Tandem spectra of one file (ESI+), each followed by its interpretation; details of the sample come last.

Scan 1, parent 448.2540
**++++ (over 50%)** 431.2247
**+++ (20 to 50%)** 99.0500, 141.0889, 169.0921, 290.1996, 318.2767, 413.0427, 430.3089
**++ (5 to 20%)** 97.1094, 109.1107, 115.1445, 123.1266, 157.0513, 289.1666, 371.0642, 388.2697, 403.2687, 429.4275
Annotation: Low-mass fragments fit 157.0513 C8H5N4+. RT 8.7 min.

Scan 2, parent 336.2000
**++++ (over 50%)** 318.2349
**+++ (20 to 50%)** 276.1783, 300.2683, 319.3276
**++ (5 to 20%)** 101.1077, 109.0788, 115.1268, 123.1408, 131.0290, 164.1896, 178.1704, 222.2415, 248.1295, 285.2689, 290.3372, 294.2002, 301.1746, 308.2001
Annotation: Mass differences fit C2H4O2 to 276.1783. Low-mass fragments fit 101.1077 C5H13N2+. RT 8.7 min.

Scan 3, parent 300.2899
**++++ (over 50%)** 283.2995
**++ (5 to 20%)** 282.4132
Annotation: Composition C18H38NO2+; not identified further. Some main peaks are unassigned, so the spectrum may be mixed. RT 8.9 min.

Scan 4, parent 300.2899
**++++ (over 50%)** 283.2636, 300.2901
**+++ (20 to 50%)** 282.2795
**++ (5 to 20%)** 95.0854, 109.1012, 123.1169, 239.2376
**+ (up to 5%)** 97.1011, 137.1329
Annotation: Likely Palmitoylethanolamide, CCCCCCCCCCCCCCCC(=O)NCCO or a close isomer (C18H37NO2, [M+H]+). RT 8.9 min.
Peak formulas, by exact mass: 300.2901: C18H38NO2+ (precursor) | 283.2636: C18H35O2+ | 282.2795: C18H36NO+ | 239.2376: C16H31O+ | 123.1169: C9H15+ | 109.1012: C8H13+ | 95.0854: C7H11+
Chance of each structure for C18H37NO2 [M+H]+: Palmitoylethanolamide, CCCCCCCCCCCCCCCC(=O)NCCO 0.75 | 2-aminoethyl hexadecanoate, CCCCCCCCCCCCCCCC(=O)OCCN 0.04 | none of these 0.21

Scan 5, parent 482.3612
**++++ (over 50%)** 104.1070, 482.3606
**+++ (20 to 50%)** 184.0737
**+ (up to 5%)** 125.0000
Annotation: Probably LPC O-16:0, C24H52NO6P, as [M+H]+. RT 8.3 min.
Peak formulas, by exact mass: 482.3606: C24H53NO6P+ (precursor) | 184.0737: C5H15NO4P+ | 104.1070: C5H14NO+

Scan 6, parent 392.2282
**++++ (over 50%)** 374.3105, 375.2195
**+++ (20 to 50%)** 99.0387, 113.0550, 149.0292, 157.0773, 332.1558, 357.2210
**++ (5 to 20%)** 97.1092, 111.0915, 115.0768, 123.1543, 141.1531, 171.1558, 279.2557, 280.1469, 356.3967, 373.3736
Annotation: Tentative composition C18H34NO8+. A better scan would help confirm this. RT 8.7 min.

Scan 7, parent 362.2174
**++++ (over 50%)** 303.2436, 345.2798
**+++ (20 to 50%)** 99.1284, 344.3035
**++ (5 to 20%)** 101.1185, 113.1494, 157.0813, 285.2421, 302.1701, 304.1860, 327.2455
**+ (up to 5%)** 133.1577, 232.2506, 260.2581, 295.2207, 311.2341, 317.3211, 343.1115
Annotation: Composition C17H32NO7+; not identified further. A better scan would help confirm this. RT 8.4 min.

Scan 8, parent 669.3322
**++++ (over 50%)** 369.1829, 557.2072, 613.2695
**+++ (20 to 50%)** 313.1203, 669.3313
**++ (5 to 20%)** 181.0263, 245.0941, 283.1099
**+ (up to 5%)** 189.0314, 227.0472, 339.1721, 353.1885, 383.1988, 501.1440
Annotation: Mass differences fit C4H8 to 613.2695. Candidate ion formulas, none certain: C41H46N2NaO5+ (score 0.10, explains 100%). RT 8.3 min.

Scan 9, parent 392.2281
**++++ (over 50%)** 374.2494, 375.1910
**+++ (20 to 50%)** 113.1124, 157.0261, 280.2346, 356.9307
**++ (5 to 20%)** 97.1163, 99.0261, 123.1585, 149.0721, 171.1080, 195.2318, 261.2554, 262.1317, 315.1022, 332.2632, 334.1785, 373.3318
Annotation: Tentative composition C18H34NO8+. A better scan would help confirm this. RT 9.1 min.

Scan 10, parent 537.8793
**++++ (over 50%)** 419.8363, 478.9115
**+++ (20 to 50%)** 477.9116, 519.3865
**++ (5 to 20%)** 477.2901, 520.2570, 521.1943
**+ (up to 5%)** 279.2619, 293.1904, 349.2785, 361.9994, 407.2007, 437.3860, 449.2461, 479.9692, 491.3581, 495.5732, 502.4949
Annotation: Reads as inorganic or metal-containing ion. A better scan would help confirm this. RT 9.0 min.

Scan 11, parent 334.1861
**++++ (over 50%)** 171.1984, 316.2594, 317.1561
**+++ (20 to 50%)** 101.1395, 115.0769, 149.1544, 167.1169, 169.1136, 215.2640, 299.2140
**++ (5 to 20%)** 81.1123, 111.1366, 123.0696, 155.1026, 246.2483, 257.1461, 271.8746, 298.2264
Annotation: No annotation. RT 9.0 min.

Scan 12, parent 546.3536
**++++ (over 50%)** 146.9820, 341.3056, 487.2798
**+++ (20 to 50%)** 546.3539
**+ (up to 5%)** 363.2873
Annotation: Probably LPC 18:0, C26H54NO7P, as [M+Na]+. RT 8.8 min.
Peak formulas, by exact mass: 546.3539: C26H54NNaO7P+ (precursor) | 487.2798: C23H45NaO7P+ | 341.3056: C21H41O3+ | 146.9820: C2H5NaO4P+

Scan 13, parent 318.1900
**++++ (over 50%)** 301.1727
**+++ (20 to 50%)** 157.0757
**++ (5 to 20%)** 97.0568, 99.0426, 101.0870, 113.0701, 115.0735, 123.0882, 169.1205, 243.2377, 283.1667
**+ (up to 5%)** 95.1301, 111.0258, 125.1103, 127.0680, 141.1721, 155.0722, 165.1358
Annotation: Tentative composition C15H28NO6+. A better scan would help confirm this. Some main peaks are unassigned, so the spectrum may be mixed. RT 8.5 min.

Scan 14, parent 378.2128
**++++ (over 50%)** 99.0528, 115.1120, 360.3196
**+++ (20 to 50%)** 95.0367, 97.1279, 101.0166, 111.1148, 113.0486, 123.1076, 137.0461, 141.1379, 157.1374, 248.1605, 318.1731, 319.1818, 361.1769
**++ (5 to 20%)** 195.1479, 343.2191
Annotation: Tentative composition C17H32NO8+. A better scan would help confirm this. RT 8.7 min.

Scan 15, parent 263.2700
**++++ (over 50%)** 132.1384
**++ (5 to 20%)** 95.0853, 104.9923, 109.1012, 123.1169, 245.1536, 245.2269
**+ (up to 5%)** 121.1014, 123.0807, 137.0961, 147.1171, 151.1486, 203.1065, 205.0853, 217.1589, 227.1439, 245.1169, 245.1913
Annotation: Tentative composition C14H35N2O2+. RT 8.7 min.
Peak formulas, by exact mass: 132.1384: C7H18NO+ | 123.1169: C9H15+ | 121.1014: C9H13+ | 109.1012: C8H13+ | 95.0853: C7H11+

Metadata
Organism or sample type: Homo sapiens
Instrument: LTQ Velos ETD
Method: LC-MS/MS lipidomics positive mode
Material: blood plasma
Clinical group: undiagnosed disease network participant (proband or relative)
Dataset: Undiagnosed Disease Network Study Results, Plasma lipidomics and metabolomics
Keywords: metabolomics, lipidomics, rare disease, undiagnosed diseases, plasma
